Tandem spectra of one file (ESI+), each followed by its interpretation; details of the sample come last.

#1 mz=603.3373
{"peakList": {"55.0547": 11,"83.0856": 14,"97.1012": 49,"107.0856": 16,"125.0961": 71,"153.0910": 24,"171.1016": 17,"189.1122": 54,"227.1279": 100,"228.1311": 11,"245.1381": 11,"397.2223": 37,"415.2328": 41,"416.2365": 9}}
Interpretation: Ion formula probably C30H51O12+. tR 216 s.
Fragment ions: 415.2328 = C21H35O8+; 397.2223 = C21H33O7+; 245.1381 = C12H21O5+; 227.1279 = C12H19O4+; 189.1122 = C9H17O4+; 171.1016 = C9H15O3+; 153.0910 = C9H13O2+; 107.0856 = C8H11+; 97.1012 = C7H13+; 83.0856 = C6H11+; 55.0547 = C4H7+

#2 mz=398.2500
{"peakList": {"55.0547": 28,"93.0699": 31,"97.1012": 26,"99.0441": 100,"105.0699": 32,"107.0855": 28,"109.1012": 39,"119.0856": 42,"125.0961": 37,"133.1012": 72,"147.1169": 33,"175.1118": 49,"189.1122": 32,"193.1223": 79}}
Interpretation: Ion formula probably C19H37NNaO6+. This ion alone may not settle the call. tR 216 s.
Fragment ions: 193.1223 = C12H17O2+; 189.1122 = C9H17O4+; 175.1118 = C12H15O+; 147.1169 = C11H15+; 133.1012 = C10H13+; 119.0856 = C9H11+; 109.1012 = C8H13+; 107.0855 = C8H11+; 105.0699 = C8H9+; 99.0441 = C5H7O2+; 97.1012 = C7H13+; 93.0699 = C7H9+; 55.0547 = C4H7+

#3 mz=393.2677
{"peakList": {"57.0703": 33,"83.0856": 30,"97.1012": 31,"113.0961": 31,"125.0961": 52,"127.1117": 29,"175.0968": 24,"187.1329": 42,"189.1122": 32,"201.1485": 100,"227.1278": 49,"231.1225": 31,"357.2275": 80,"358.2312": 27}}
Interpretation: Ion formula probably C19H38NO7+. tR 217 s.

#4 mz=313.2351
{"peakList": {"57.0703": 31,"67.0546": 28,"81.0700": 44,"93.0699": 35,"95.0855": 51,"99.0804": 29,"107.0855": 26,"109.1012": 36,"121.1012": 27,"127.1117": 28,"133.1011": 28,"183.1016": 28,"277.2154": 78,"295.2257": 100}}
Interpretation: Likely formula C18H32O4 ([M+H]+, ion C18H33O4+). tR 217 s.
Fragment ions: 295.2257 = C18H31O3+ loss of H2O; 277.2154 = C18H29O2+ loss of 2 H2O; 183.1016 = C10H15O3+; 133.1011 = C10H13+; 127.1117 = C8H15O+; 109.1012 = C8H13+; 107.0855 = C8H11+; 99.0804 = C6H11O+; 95.0855 = C7H11+; 93.0699 = C7H9+; 81.0700 = C6H9+; 67.0546 = C5H7+; 57.0703 = C4H9+

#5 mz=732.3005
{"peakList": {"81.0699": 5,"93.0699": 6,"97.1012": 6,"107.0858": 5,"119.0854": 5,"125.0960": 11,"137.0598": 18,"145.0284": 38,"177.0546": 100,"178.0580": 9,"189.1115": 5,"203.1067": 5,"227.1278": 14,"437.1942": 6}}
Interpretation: [M+NH4]+ of C40H42O12; best candidate, uncertain: COc1cc(C=CC(=O)OCC(Cc2ccc(O)c(OC)c2)C(COC(=O)C=Cc2ccc(O)c(OC)c2)Cc2ccc(O)c(OC)c2)ccc1O. tR 218 s.
Fragment ions: 437.1942 = C26H29O6+; 227.1278 = C12H19O4+; 203.1067 = C13H15O2+; 189.1115 = C9H17O4+; 177.0546 = C10H9O3+; 145.0284 = C9H5O2+; 137.0598 = C8H9O2+; 119.0854 = C9H11+; 107.0858 = C8H11+; 97.1012 = C7H13+; 93.0699 = C7H9+; 81.0699 = C6H9+
Ranked candidates for C40H42O12 [M+NH4]+: COc1cc(C=CC(=O)OCC(Cc2ccc(O)c(OC)c2)C(COC(=O)C=Cc2ccc(O)c(OC)c2)Cc2ccc(O)c(OC)c2)ccc1O: 57%; COc1ccc(C=CC(=O)OCC(Cc2ccc(O)c(OC)c2)C(COC(=O)C=Cc2ccc(O)c(OC)c2)Cc2ccc(O)c(OC)c2)cc1O: 7%; none of these: 36%

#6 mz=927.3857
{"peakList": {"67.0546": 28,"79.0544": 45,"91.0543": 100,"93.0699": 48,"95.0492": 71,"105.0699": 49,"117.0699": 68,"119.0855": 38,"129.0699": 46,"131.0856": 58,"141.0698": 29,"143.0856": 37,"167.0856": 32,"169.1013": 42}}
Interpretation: By mass alone: 169.1013 C13H13+, 143.0856 C11H11+, 141.0698 C11H9+, 131.0856 C10H11+, 129.0699 C10H9+, 119.0855 C9H11+, 117.0699 C9H9+, 105.0699 C8H9+, 93.0699 C7H9+, 91.0543 C7H7+, 79.0544 C6H7+, 67.0546 C5H7+. Possible markers: 91.0543 (benzyl or tropylium). tR 218 s.

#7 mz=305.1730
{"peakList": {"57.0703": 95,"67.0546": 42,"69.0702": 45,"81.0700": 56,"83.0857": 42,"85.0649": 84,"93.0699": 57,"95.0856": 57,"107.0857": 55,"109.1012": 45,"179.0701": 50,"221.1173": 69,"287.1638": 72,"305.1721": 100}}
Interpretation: Precursor loses H2O to 287.1638. Ranked ion formulas (unconfirmed): C18H25O4+ (score 0.85, explains 100%). Under C18H25O4+: fragments: 287.1638 C18H23O3+, 221.1173 C13H17O3+, 179.0701 C10H11O3+, 109.1012 C8H13+, 107.0857 C8H11+, 95.0856 C7H11+, 93.0699 C7H9+, 85.0649 C5H9O+, 83.0857 C6H11+, 81.0700 C6H9+, 69.0702 C5H9+, 67.0546 C5H7+, 57.0703 C4H9+. tR 218 s.

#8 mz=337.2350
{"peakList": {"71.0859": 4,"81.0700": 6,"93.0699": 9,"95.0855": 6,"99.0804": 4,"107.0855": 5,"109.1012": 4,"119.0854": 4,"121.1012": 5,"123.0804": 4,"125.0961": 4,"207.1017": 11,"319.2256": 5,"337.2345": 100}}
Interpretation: Ion formula probably C18H34NaO4+. tR 219 s.
Fragment ions: 337.2345 = C18H34NaO4+ precursor; 319.2256 = C18H32NaO3+ loss of H2O; 119.0854 = C9H11+; 109.1012 = C8H13+; 107.0855 = C8H11+; 99.0804 = C6H11O+; 95.0855 = C7H11+; 93.0699 = C7H9+; 81.0700 = C6H9+; 71.0859 = C5H11+

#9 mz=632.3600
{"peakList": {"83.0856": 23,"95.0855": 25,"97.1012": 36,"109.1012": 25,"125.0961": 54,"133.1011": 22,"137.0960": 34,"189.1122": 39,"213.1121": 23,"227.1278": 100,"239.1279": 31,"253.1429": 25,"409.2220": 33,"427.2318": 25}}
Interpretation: By mass alone: 133.1011 C10H13+, 109.1012 C8H13+, 97.1012 C7H13+, 95.0855 C7H11+, 83.0856 C6H11+. tR 220 s.

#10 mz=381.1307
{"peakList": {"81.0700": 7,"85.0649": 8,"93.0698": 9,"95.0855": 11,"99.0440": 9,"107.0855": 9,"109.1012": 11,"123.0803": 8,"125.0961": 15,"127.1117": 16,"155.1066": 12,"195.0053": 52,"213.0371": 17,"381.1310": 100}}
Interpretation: Likely formula C20H22O6 ([M+Na]+, ion C20H22NaO6+). tR 220 s.
Fragment ions: 381.1310 = C20H22NaO6+ precursor; 213.0371 = C7H10NaO6+; 155.1066 = C9H15O2+; 127.1117 = C8H15O+; 109.1012 = C8H13+; 107.0855 = C8H11+; 99.0440 = C5H7O2+; 95.0855 = C7H11+; 93.0698 = C7H9+; 85.0649 = C5H9O+; 81.0700 = C6H9+
Ranked candidates for C20H22O6 [M+Na]+: Triethylene glycol dibenzoate, O=C(OCCOCCOCCOC(=O)c1ccccc1)c1ccccc1: 26%; O=Cc1ccccc1OCCOCCOCCOc1ccccc1C=O: 3%; none of these: 71%

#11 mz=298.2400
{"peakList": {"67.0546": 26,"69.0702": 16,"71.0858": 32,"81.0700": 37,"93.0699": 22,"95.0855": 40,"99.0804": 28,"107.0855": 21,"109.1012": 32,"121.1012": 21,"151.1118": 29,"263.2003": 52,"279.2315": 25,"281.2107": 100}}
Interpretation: By mass alone: 95.0855 C7H11+, 93.0699 C7H9+, 81.0700 C6H9+, 71.0858 C5H11+, 69.0702 C5H9+, 67.0546 C5H7+. tR 220 s.

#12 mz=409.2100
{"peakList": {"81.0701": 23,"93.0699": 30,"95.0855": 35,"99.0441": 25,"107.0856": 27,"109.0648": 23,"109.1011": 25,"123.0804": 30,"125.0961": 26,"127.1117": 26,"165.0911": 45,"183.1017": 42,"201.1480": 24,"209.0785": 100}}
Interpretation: By mass alone: 109.1011 C8H13+, 107.0856 C8H11+, 95.0855 C7H11+, 93.0699 C7H9+, 81.0701 C6H9+. tR 221 s.

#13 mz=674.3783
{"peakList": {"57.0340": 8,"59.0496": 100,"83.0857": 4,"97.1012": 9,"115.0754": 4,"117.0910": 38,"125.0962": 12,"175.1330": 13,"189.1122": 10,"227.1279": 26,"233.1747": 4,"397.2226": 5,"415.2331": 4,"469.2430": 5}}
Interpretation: By mass alone: 97.1012 C7H13+, 59.0496 C3H7O+, 57.0340 C3H5O+. tR 221 s.

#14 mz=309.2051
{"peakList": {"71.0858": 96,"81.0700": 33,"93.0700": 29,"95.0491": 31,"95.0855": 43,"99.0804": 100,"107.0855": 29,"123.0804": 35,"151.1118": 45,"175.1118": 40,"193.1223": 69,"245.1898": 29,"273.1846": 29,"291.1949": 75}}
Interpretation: A weak lead: FA 18:4;O2, C18H28O4, [M+H]+. tR 222 s.
Fragment ions: 291.1949 = C18H27O3+ loss of H2O; 273.1846 = C18H25O2+ loss of 2 H2O; 245.1898 = C17H25O+ loss of CH2O2 + H2O; 193.1223 = C12H17O2+; 175.1118 = C12H15O+; 151.1118 = C10H15O+; 107.0855 = C8H11+; 99.0804 = C6H11O+; 95.0855 = C7H11+; 95.0491 = C6H7O+; 93.0700 = C7H9+; 81.0700 = C6H9+; 71.0858 = C5H11+

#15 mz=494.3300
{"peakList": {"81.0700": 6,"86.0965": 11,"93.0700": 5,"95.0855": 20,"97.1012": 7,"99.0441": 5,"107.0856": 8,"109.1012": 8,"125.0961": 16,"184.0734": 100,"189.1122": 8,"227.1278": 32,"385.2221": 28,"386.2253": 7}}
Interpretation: By mass alone: 109.1012 C8H13+, 107.0856 C8H11+, 97.1012 C7H13+, 95.0855 C7H11+, 93.0700 C7H9+, 86.0965 C5H12N+, 81.0700 C6H9+. tR 222 s.

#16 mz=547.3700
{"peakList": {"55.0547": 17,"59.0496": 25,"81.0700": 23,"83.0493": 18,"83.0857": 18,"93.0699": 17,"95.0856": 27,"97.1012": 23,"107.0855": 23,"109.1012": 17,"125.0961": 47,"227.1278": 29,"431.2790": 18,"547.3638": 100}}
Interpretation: By mass alone: 109.1012 C8H13+, 107.0855 C8H11+, 97.1012 C7H13+, 95.0856 C7H11+, 93.0699 C7H9+, 83.0857 C6H11+, 81.0700 C6H9+, 59.0496 C3H7O+, 55.0547 C4H7+. tR 222 s.

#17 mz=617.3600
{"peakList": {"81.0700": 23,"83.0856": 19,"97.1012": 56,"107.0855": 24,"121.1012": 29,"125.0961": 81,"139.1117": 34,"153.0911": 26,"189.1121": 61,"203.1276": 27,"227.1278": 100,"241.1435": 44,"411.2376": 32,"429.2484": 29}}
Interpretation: By mass alone: 107.0855 C8H11+, 97.1012 C7H13+, 83.0856 C6H11+, 81.0700 C6H9+. tR 222 s.

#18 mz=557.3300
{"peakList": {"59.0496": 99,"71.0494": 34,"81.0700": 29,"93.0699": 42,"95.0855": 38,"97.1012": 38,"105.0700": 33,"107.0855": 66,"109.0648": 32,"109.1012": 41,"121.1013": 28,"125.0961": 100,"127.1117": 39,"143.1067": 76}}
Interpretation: Ion formula probably C29H49O10+. This ion alone may not settle the call. tR 223 s.
Fragment ions: 143.1067 = C8H15O2+; 127.1117 = C8H15O+; 109.1012 = C8H13+; 109.0648 = C7H9O+; 107.0855 = C8H11+; 105.0700 = C8H9+; 97.1012 = C7H13+; 95.0855 = C7H11+; 93.0699 = C7H9+; 81.0700 = C6H9+; 71.0494 = C4H7O+; 59.0496 = C3H7O+

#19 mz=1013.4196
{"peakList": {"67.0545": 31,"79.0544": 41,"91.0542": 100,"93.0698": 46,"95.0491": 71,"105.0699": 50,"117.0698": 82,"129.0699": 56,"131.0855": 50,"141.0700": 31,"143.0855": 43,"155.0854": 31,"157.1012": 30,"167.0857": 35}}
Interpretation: By mass alone: 157.1012 C12H13+, 155.0854 C12H11+, 143.0855 C11H11+, 141.0700 C11H9+, 131.0855 C10H11+, 129.0699 C10H9+, 117.0698 C9H9+, 105.0699 C8H9+, 93.0698 C7H9+, 91.0542 C7H7+, 79.0544 C6H7+, 67.0545 C5H7+. Possible markers: 91.0542 (benzyl or tropylium). tR 223 s.

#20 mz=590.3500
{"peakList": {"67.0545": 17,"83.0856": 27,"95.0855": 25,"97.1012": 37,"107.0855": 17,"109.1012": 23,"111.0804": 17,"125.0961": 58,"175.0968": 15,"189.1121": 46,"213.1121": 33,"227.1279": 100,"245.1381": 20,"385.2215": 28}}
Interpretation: By mass alone: 109.1012 C8H13+, 107.0855 C8H11+, 97.1012 C7H13+, 95.0855 C7H11+, 83.0856 C6H11+, 67.0545 C5H7+. tR 223 s.

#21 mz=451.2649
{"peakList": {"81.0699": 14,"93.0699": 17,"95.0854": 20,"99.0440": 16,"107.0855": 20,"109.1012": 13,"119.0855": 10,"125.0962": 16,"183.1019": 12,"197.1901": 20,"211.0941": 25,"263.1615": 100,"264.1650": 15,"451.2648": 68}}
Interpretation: By mass alone: 119.0855 C9H11+, 109.1012 C8H13+, 107.0855 C8H11+, 95.0854 C7H11+, 93.0699 C7H9+, 81.0699 C6H9+. tR 225 s.

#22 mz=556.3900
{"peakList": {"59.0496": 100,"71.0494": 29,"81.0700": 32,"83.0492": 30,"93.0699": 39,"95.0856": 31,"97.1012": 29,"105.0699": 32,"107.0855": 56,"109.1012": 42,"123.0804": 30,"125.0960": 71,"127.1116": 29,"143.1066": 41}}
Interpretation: By mass alone: 109.1012 C8H13+, 107.0855 C8H11+, 105.0699 C8H9+, 97.1012 C7H13+, 95.0856 C7H11+, 93.0699 C7H9+, 81.0700 C6H9+, 71.0494 C4H7O+, 59.0496 C3H7O+. tR 225 s.

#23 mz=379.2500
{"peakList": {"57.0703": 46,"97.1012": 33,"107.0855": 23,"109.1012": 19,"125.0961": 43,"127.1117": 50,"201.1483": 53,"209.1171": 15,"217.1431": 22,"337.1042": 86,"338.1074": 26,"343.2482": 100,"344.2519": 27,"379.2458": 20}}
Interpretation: Likely formula C22H34O5 ([M+H]+, ion C22H35O5+). tR 226 s.
Fragment ions: 379.2458 = C22H35O5+ precursor; 217.1431 = C11H21O4+; 209.1171 = C12H17O3+; 201.1483 = C11H21O3+; 127.1117 = C8H15O+; 109.1012 = C8H13+; 107.0855 = C8H11+; 97.1012 = C7H13+; 57.0703 = C4H9+

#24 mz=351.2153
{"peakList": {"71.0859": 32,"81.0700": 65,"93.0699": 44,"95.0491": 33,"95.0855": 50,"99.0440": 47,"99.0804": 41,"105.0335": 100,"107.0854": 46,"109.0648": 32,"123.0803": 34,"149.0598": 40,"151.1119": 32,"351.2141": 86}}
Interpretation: Likely formula C20H30O5 ([M+H]+, ion C20H31O5+). tR 226 s.
Fragment ions: 351.2141 = C20H31O5+ precursor; 151.1119 = C10H15O+; 149.0598 = C9H9O2+; 109.0648 = C7H9O+; 107.0854 = C8H11+; 105.0335 = C7H5O+; 99.0804 = C6H11O+; 99.0440 = C5H7O2+; 95.0855 = C7H11+; 95.0491 = C6H7O+; 93.0699 = C7H9+; 81.0700 = C6H9+; 71.0859 = C5H11+

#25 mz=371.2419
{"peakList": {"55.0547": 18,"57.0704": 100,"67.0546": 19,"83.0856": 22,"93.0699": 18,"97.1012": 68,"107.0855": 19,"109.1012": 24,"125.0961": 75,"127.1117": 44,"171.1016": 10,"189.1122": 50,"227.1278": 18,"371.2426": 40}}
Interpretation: Ion formula probably C20H35O6+. tR 226 s.
Fragment ions: 371.2426 = C20H35O6+ precursor; 227.1278 = C12H19O4+; 189.1122 = C9H17O4+; 171.1016 = C9H15O3+; 127.1117 = C8H15O+; 109.1012 = C8H13+; 107.0855 = C8H11+; 97.1012 = C7H13+; 93.0699 = C7H9+; 83.0856 = C6H11+; 67.0546 = C5H7+; 57.0704 = C4H9+; 55.0547 = C4H7+

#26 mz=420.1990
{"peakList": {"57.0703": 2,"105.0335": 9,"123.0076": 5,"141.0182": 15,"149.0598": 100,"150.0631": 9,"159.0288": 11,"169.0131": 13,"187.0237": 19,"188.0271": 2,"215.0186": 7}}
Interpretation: Likely 2-[2-[2-(2-benzoyloxyethoxy)ethoxy]ethoxy]ethyl benzoate, O=C(OCCOCCOCCOCCOC(=O)c1ccccc1)c1ccccc1 (C22H26O7, [M+NH4]+). tR 227 s.
Fragment ions: 215.0186 = C8H7O7+; 187.0237 = C7H7O6+; 169.0131 = C7H5O5+; 159.0288 = C6H7O5+; 149.0598 = C9H9O2+; 141.0182 = C6H5O4+; 105.0335 = C7H5O+ benzoyl
Ranked candidates for C22H26O7 [M+NH4]+: 2-[2-[2-(2-benzoyloxyethoxy)ethoxy]ethoxy]ethyl benzoate, O=C(OCCOCCOCCOCCOC(=O)c1ccccc1)c1ccccc1: 74%; none of these: 26%

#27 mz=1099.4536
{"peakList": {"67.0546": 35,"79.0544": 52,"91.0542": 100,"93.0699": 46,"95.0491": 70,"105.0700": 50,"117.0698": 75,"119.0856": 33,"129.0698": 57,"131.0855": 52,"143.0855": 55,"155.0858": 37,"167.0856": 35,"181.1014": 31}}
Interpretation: By mass alone: 155.0858 C12H11+, 143.0855 C11H11+, 131.0855 C10H11+, 129.0698 C10H9+, 119.0856 C9H11+, 117.0698 C9H9+, 105.0700 C8H9+, 93.0699 C7H9+, 91.0542 C7H7+, 79.0544 C6H7+, 67.0546 C5H7+. Possible markers: 91.0542 (benzyl or tropylium). tR 227 s.

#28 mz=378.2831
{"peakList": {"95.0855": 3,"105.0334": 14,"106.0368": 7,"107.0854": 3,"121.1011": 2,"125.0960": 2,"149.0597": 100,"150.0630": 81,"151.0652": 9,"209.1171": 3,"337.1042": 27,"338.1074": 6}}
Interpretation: Ion formula probably C19H40NO6+. tR 228 s.
Fragment ions: 149.0597 = C9H9O2+; 105.0334 = C7H5O+

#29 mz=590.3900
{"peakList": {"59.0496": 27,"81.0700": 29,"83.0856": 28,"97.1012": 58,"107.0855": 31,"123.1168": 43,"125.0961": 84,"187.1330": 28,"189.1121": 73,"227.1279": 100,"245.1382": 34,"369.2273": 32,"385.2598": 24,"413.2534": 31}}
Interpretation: Ion formula probably C30H56NO10+. This ion alone may not settle the call. tR 229 s.
Fragment ions: 413.2534 = C22H37O7+; 385.2598 = C21H37O6+; 369.2273 = C20H33O6+; 245.1382 = C12H21O5+; 227.1279 = C12H19O4+; 189.1121 = C9H17O4+; 187.1330 = C10H19O3+; 123.1168 = C9H15+; 107.0855 = C8H11+; 97.1012 = C7H13+; 83.0856 = C6H11+; 81.0700 = C6H9+; 59.0496 = C3H7O+

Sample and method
Sample origin: Homo sapiens
MS platform: Q Exactive
This injection: time: day 6; material: oral cavity swab; extract: ethanol-water (9:1); method: C18 reverse phase, positive ESI, Q Exactive
Accession: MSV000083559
